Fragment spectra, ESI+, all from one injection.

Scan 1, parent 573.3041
98.984 5 H4O4P+
155.010 20 C3H8O5P+
261.038 5 C13H9O6+
313.274 100 C19H37O3+
314.276 21
-> Likely the lipid LPI 16:0 (C25H49O12P, [M+H]+). (p = 0.90). It comes off at 411 s.

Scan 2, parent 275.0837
121.028 44 C7H5O2+ loss of C9H11Cl
138.994 100 C7H4ClO+ loss of C9H12O
139.998 8
140.992 30
233.037 31
234.039 4
235.035 9
-> [M+H]+ of C16H15ClO2; best candidate, uncertain: (4-chlorophenyl)-(4-propan-2-yloxyphenyl)methanone, CC(C)Oc1ccc(C(=O)c2ccc(Cl)cc2)cc1. Class: Benzene and substituted derivatives. (p = 0.55). It comes off at 445 s.
Structure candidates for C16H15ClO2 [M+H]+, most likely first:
- (4-chlorophenyl)-(4-propan-2-yloxyphenyl)methanone, CC(C)Oc1ccc(C(=O)c2ccc(Cl)cc2)cc1: 55%
- (3-chlorophenyl)-(4-propan-2-yloxyphenyl)methanone, CC(C)Oc1ccc(C(=O)c2cccc(Cl)c2)cc1: 15%
- (2-chlorophenyl)-(4-propan-2-yloxyphenyl)methanone, CC(C)Oc1ccc(C(=O)c2ccccc2Cl)cc1: 12%
- something else: 18%

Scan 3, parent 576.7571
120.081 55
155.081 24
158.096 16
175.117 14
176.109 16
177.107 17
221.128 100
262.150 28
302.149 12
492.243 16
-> Small ions: 158.096 C11H12N+, 120.081 C8H10N+. Commonly read as 120.081 (phenylalanine immonium), though other structures fit. It comes off at 307 s.

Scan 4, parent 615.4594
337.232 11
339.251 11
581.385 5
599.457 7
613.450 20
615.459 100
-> Best ion formula, uncertain: C36H64NaO6+. It comes off at 552 s.

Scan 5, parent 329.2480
91.055 44 C7H7+
117.069 59 C9H9+
119.085 42 C9H11+
131.085 100 C10H11+ loss of C12H22O2
133.100 44 C10H13+ loss of C12H20O2
145.101 53 C11H13+ loss of C11H20O2
159.116 55
171.117 46 C13H15+ loss of C9H18O2
173.133 54 C13H17+ loss of C9H16O2
329.247 44 C22H33O2+ (precursor)
-> Likely the lipid FA 22:5;O (C22H34O3, [M+H-H2O]+). (p = 0.81). It comes off at 442 s.

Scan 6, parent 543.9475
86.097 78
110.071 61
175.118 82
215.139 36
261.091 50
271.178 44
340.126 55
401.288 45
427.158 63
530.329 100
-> Small ions: 110.071 C5H8N3+, 86.097 C5H12N+. Commonly read as 110.071 (histidine immonium), 86.097 (leucine or isoleucine immonium), though other structures fit. It comes off at 274 s.

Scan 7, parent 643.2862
265.008 24 C6H11NaO8P+
283.018 68 C6H13NaO9P+
357.051 15
361.274 16 C23H37O3+
385.269 12
401.274 10
402.270 13
463.221 52 C23H37NaO6P+ loss of C6H12O6
481.236 20 C25H38O7P+ loss of C4H11NaO5
643.284 100 C29H49NaO12P+ (precursor)
-> A weak lead: LPI 20:4, C29H49O12P, [M+Na]+. (p = 0.56). It comes off at 401 s.

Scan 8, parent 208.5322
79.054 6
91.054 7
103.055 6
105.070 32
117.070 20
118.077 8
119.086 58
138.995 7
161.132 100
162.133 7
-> Unknown. It comes off at 381 s.

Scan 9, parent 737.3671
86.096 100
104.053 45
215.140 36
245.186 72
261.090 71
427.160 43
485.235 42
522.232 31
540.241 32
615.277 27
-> Small ions: 86.096 C5H12N+. Commonly read as 86.096 (leucine or isoleucine immonium), though other structures fit. It comes off at 287 s.

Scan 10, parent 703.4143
183.149 46 C10H19N2O+
211.144 50 C11H19N2O2+
221.103 26 C10H13N4O2+
245.186 15 C12H25N2O3+
249.098 100 C11H13N4O3+
342.239 92
343.242 18
362.182 57
572.319 14
703.414 27 C34H55N8O8+ (precursor)
-> Likely formula C34H54N8O8 ([M+H]+, ion C34H55N8O8+). Class: Polypeptides. (p = 0.89). It comes off at 270 s.

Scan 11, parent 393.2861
292.202 9 C16H26N3O2+ loss of C5H11NO
293.187 8 C16H25N2O3+ loss of C5H12N2
302.188 10 C19H26O3+•
376.260 100 C21H34N3O3+ loss of NH3
377.264 25
-> [M+NH4]+ of C21H33N3O3; best candidate, uncertain: CC(C)(C)C(=O)Nc1cc(NC(=O)C(C)(C)C)cc(NC(=O)C(C)(C)C)c1. Class: Benzene and substituted derivatives. (p = 0.67). It comes off at 367 s.
Structure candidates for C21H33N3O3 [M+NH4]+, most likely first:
- CC(C)(C)C(=O)Nc1cc(NC(=O)C(C)(C)C)cc(NC(=O)C(C)(C)C)c1: 67%
- N-[3,5-bis(2-methylbutanoylamino)phenyl]-2-methylbutanamide, CCC(C)C(=O)Nc1cc(NC(=O)C(C)CC)cc(NC(=O)C(C)CC)c1: 5%
- something else: 28%

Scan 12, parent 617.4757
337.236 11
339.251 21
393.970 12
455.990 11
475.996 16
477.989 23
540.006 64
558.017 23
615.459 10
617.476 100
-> Best ion formula, uncertain: C36H66NaO6+. Another ion of the same compound would help confirm this. Much of the strong signal is not assigned to this ion. It comes off at 570 s.

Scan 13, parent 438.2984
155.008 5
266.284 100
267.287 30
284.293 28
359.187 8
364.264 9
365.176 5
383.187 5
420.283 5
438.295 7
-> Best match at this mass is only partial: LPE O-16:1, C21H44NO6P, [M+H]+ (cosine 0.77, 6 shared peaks). It comes off at 429 s.

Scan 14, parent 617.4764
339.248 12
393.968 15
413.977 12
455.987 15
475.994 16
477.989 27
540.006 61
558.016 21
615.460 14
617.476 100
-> Best ion formula, uncertain: C36H66NaO6+. Another ion of the same compound would help confirm this. Much of the strong signal is not assigned to this ion. It comes off at 568 s.

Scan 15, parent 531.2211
199.025 7
309.183 44 C19H26NaO2+
310.191 5
355.188 86 C20H28NaO4+ loss of C6H8O6
356.192 22
485.214 15 C25H34NaO8+ loss of CH2O2
486.220 7
531.220 100 C26H36NaO10+ (precursor)
-> Likely formula C26H36O10 ([M+Na]+, ion C26H36NaO10+). (p = 0.90). It comes off at 359 s.

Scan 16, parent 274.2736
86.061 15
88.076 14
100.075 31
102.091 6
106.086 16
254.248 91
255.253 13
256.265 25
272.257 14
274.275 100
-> Composition C16H36NO2+; not identified further. It comes off at 350 s.

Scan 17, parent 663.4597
317.208 5 C18H30NaO3+
325.214 14 C20H30NaO2+
343.224 100 C20H32NaO3+
344.227 20
345.236 11
-> Best ion formula, uncertain: C40H64NaO6+. This scan alone may not settle the call. (p = 0.71). It comes off at 440 s.

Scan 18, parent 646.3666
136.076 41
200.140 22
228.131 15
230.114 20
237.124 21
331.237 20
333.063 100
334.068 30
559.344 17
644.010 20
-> Small ions: 136.076 C8H10NO+. Commonly read as 136.076 (tyrosine immonium), though other structures fit. It comes off at 266 s.

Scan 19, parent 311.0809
92.049 11 C6H6N+ (*c1ccc(N)cc1)
108.044 34 C6H6NO+
154.060 10 C6H8N3O2+ (*Nc1cc(OC)nc(OC)n1)
155.068 7
156.011 42 C6H6NO2S+ (*S(=O)(=O)c1ccc(N)cc1)
156.076 100 C6H10N3O2+ (*Nc1cc(OC)nc(OC)n1)
173.058 8
218.023 10 C6H8N3O4S+ (*S(=O)(=O)Nc1cc(OC)nc(OC)n1)
245.103 13 C12H13N4O2+ loss of H2O2S
311.080 21 C12H15N4O4S+ (precursor)
-> [M+H]+ of C12H14N4O4S, probably Sulfadimethoxine, COc1cc(NS(=O)(=O)c2ccc(N)cc2)nc(OC)n1. Class: Benzene and substituted derivatives. (p = 0.79). It comes off at 264 s.
Structure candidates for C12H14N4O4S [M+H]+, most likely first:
- Sulfadimethoxine, COc1cc(NS(=O)(=O)c2ccc(N)cc2)nc(OC)n1: 79%
- sulphamoprine, COc1cc(OC)nc(NS(=O)(=O)c2ccc(N)cc2)n1: 9%
- Sulfadoxine, COc1ncnc(NS(=O)(=O)c2ccc(N)cc2)c1OC: 5%
- something else: 7%

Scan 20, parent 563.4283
247.167 14 C14H24NaO2+
248.171 4
339.251 100 C18H36NaO4+
340.254 23
561.413 4
563.426 24 C32H60NaO6+ (precursor)
-> Best ion formula, uncertain: C32H60NaO6+. (p = 0.59). It comes off at 540 s.

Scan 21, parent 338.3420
83.086 88 C6H11+
95.086 58 C7H11+
97.102 100 C7H13+
107.086 58 C8H11+
121.101 94 C9H13+
125.097 55 C8H13O+
135.117 86 C10H15+
149.132 71 C11H17+ loss of C11H27NO
303.305 52 C22H39+ loss of H2O + NH3
338.340 87 C22H44NO+ (precursor)
-> Likely formula C22H43NO ([M+H]+, ion C22H44NO+). Class: Fatty Acyls. (p = 0.96). It comes off at 579 s.

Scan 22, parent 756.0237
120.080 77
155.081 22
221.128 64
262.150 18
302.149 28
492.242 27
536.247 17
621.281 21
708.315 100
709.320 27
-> Small ions: 155.081 C7H11N2O2+, 120.080 C8H10N+. Commonly read as 120.080 (phenylalanine immonium), though other structures fit. It comes off at 306 s.

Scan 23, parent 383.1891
191.036 11
204.043 6
227.060 12 C13H8FN2O+ loss of C8H16N2O
233.047 6 C10H6FN4O2+ loss of C11H18
325.207 6
365.177 100 C21H22FN4O+ loss of H2O
366.181 12
367.194 9
381.232 6
383.190 35 C21H24FN4O2+ (precursor)
-> Best ion formula, uncertain: C21H24FN4O2+. (p = 0.50). It comes off at 436 s.

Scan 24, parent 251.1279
121.028 6 C7H5O2+ loss of C7H14O2
135.044 25 C8H7O2+ loss of C6H12O2
139.038 30 C7H7O3+ loss of C7H12O
153.054 59 C8H9O3+ loss of C6H10O
209.117 100 C12H17O3+ loss of C2H2O
210.120 13
-> Best ion formula, uncertain: C14H19O4+. The call may need more than this one scan. (p = 0.84). It comes off at 359 s.

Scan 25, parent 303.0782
181.064 19 C13H9O+ loss of C4H7ClO2
182.072 43 C13H10O+•
183.077 5
217.041 100 C13H10ClO+ loss of C4H6O2
218.044 18
219.038 29
-> Best ion formula, uncertain: C17H16ClO3+. (p = 0.77). It comes off at 344 s.
Structure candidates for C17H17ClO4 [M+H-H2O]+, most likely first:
- Fenirofibrate, CC(C)(Oc1ccc(C(O)c2ccc(Cl)cc2)cc1)C(=O)O: 30%
- something else: 70%

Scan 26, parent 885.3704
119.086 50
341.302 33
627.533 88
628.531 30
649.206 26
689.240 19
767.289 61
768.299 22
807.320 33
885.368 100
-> Neutral losses: C6H6 to 807.320. Small ions: 119.086 C9H11+. It comes off at 579 s.

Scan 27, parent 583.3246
98.983 15 H4O4P+
155.010 100 C3H8O5P+
156.014 6
267.267 11
317.065 9
341.305 38 C21H41O3+
342.308 8
421.268 6
518.390 5
558.017 6
-> A weak lead: LPI 18:0, C27H53O12P, [M+H-H2O]+. (p = 0.67). It comes off at 450 s.

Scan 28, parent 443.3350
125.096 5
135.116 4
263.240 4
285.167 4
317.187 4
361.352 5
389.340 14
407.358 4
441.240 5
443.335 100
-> Neutral losses: HCl to 407.358. Small ions: 135.116 C10H15+. It comes off at 491 s.

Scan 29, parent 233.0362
121.029 49 C7H5O2+ loss of C6H5Cl
138.995 100 C7H4ClO+ loss of C6H6O
139.999 10
140.991 30
-> Likely formula C13H9ClO2 ([M+H]+, ion C13H10ClO2+). The call may need more than this one scan. (p = 0.70). It comes off at 379 s.

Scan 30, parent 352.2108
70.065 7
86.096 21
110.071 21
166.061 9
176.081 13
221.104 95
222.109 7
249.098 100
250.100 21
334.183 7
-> Small ions: 110.071 C5H8N3+, 86.096 C5H12N+, 70.065 C4H8N+. Commonly read as 110.071 (histidine immonium), 86.096 (leucine or isoleucine immonium), though other structures fit. It comes off at 270 s.

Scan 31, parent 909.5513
283.019 100 C6H13NaO9P+
284.024 7
284.811 9
341.308 5
627.510 5
628.535 7
649.513 21
650.512 5
741.393 7 C36H63NaO12P+ loss of C11H20O
909.539 26 C47H83NaO13P+ (precursor)
-> A weak lead: PI 38:4, C47H83O13P, [M+Na]+. (p = 0.53). It comes off at 593 s.

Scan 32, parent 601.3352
155.010 15 C3H8O5P+
341.305 100 C21H41O3+
342.309 26
-> Likely the lipid LPI 18:0 (C27H53O12P, [M+H]+). (p = 0.78). It comes off at 449 s.

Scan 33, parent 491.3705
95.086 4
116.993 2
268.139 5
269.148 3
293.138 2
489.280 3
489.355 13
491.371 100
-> Best ion formula, uncertain: C28H52NaO5+. Another ion of the same compound would help confirm this. It comes off at 532 s.

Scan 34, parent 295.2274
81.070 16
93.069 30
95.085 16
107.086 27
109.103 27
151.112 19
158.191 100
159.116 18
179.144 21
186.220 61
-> Best ion formula, uncertain: C18H31O3+. It comes off at 435 s.

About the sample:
Organism or sample type: Homo sapiens
Mass spectrometer: maXis
Clinical group: HIV infection
Material: blood plasma
Method: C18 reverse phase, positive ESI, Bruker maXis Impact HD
Extract: ethanol-water (9:1)
Project: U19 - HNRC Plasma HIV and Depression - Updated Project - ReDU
